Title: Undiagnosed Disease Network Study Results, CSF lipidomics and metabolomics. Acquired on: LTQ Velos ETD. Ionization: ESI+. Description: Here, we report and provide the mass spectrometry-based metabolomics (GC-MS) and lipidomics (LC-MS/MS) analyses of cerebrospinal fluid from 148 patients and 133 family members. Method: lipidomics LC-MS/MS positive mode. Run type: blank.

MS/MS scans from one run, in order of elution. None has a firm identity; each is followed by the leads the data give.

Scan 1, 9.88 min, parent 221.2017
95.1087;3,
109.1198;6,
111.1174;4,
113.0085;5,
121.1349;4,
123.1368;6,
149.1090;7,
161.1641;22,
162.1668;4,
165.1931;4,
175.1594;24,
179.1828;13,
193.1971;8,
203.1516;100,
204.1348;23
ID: Neutral losses: C2H6O to 175.1594.

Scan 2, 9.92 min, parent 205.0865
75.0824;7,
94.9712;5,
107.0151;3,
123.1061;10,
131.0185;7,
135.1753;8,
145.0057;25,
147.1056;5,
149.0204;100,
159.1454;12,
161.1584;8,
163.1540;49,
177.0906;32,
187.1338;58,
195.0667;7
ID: Ion formula probably C12H13O3+. A better scan would help confirm this. Much of the strong signal is not assigned to this ion.

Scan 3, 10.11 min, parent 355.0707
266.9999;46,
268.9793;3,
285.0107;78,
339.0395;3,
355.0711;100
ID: Reads as siloxane background ion. Confidence 0.95.

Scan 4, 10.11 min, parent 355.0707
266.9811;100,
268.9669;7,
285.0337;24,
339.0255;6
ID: Reads as siloxane background ion. A better scan would help confirm this. Confidence 0.93.

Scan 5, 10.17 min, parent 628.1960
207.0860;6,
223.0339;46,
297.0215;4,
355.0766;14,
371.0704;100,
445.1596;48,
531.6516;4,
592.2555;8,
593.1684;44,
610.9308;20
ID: Tentative formulas, best first: C29H35NNaO13+, score 0.10.

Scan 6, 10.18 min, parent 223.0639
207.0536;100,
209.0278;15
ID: Reads as siloxane background ion. A better scan would help confirm this. Confidence 0.93.

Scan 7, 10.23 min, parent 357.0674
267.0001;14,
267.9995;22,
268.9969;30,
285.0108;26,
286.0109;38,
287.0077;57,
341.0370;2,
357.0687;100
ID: Tentative formulas, best first: C13H17N4O4S2+, score 0.32.

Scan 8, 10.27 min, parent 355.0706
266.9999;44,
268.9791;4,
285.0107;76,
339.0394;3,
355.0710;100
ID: Reads as siloxane background ion. Confidence 0.95.

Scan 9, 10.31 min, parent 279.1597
149.0237;100 = C8H5O3+,
279.1583;10 = C16H23O4+ (precursor)
ID: Likely formula C16H22O4 ([M+H]+, ion C16H23O4+). Likely class: Benzene and substituted derivatives. Confidence 0.74.
Candidates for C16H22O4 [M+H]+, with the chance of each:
- 15% Diisobutyl phthalate, CC(C)COC(=O)c1ccccc1C(=O)OCC(C)C
- 6% Octyl hydrogen phthalate, CCCCCCCCOC(=O)c1ccccc1C(=O)O
- 6% Dibutyl phthalate, CCCCOC(=O)c1ccccc1C(=O)OCCCC
- 73% other

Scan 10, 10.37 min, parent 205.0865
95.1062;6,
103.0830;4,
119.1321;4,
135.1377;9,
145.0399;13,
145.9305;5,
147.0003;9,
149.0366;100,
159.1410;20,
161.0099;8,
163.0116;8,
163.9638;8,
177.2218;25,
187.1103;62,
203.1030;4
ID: Ion formula probably C12H13O3+. A better scan would help confirm this. Much of the strong signal is not assigned to this ion.

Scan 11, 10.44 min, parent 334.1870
95.0853;23 = C7H11+,
97.0650;100 = C6H9O+,
99.0443;38 = C5H7O2+,
101.0595;40 = C5H9O2+,
107.8996;17,
109.1016;18 = C8H13+,
111.0805;21 = C7H11O+,
113.0599;56 = C6H9O2+,
115.0756;56 = C6H11O2+,
117.0140;14,
125.0607;15 = C7H9O2+,
131.0707;50 = C6H11O3+,
136.1250;14,
137.0962;23 = C9H13O+,
156.1203;13,
157.0860;29 = C8H13O3+,
167.0622;13,
169.0859;50 = C9H13O3+,
172.8846;26,
274.1154;23,
274.1830;14,
299.2799;13,
311.9362;16,
316.1898;37,
317.2858;34
ID: Ion formula probably C15H28NO7+. The call may need more than this one scan. Confidence 0.67.

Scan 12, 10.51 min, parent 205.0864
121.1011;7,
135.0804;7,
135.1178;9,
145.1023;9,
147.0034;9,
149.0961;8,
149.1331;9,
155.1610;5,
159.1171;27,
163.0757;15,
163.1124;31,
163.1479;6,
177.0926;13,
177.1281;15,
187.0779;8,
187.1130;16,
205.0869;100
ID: Ion formula probably C12H13O3+. A better scan would help confirm this.

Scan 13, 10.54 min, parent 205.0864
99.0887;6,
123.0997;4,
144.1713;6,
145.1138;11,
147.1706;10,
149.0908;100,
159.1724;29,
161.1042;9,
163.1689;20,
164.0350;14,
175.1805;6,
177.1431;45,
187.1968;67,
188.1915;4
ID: Ion formula probably C12H13O3+. A better scan would help confirm this. Much of the strong signal is not assigned to this ion.

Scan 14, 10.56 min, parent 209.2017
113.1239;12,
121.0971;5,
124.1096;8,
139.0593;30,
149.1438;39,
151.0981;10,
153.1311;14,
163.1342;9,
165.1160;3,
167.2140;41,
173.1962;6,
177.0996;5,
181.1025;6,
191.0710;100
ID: Reads as siloxane background ion. A better scan would help confirm this. Confidence 0.93.

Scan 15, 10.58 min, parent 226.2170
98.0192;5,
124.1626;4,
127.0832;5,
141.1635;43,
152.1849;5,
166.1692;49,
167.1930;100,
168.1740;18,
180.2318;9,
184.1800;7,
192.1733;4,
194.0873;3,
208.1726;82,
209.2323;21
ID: Low-mass fragments fit 168.1740 C11H22N+, 141.1635 C10H21+.

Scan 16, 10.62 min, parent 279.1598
149.0238;100 = C8H5O3+,
279.1588;12 = C16H23O4+ (precursor)
ID: Likely Dibutyl phthalate, CCCCOC(=O)c1ccccc1C(=O)OCCCC or a close isomer (C16H22O4, [M+H]+). Likely class: Benzene and substituted derivatives. Confidence 0.77.
Candidates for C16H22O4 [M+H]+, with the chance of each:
- 77% Dibutyl phthalate, CCCCOC(=O)c1ccccc1C(=O)OCCCC
- 8% Diisobutyl phthalate, CC(C)COC(=O)c1ccccc1C(=O)OCC(C)C
- 3% Octyl hydrogen phthalate, CCCCCCCCOC(=O)c1ccccc1C(=O)O
- 12% other

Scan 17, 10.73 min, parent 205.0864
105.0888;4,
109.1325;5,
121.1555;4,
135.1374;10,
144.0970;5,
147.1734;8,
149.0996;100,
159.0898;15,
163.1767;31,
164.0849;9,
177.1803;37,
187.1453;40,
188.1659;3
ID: Ion formula probably C12H13O3+. A better scan would help confirm this. Much of the strong signal is not assigned to this ion.

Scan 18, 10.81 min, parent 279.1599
149.0238;100 = C8H5O3+,
279.1573;13 = C16H23O4+ (precursor)
ID: Likely formula C16H22O4 ([M+H]+, ion C16H23O4+). Likely class: Benzene and substituted derivatives. Confidence 0.85.
Candidates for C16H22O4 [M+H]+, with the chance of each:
- 18% Diisobutyl phthalate, CC(C)COC(=O)c1ccccc1C(=O)OCC(C)C
- 5% Octyl hydrogen phthalate, CCCCCCCCOC(=O)c1ccccc1C(=O)O
- 5% Dibutyl phthalate, CCCCOC(=O)c1ccccc1C(=O)OCCCC
- 72% other

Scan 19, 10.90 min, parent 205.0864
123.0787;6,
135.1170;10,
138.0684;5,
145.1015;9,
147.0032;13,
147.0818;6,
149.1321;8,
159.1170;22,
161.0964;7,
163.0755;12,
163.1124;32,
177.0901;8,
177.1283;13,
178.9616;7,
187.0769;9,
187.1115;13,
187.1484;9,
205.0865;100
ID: Ion formula probably C12H13O3+. A better scan would help confirm this.
